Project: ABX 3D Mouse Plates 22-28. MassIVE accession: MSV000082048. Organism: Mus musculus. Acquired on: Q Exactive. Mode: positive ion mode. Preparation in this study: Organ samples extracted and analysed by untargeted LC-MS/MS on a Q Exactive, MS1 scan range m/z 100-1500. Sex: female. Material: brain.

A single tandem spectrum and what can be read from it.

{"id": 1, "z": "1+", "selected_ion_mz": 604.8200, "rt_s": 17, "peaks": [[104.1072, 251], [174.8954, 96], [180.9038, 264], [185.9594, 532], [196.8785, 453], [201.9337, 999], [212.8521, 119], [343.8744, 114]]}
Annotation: Reads as inorganic or metal-containing ion. (p = 0.65)
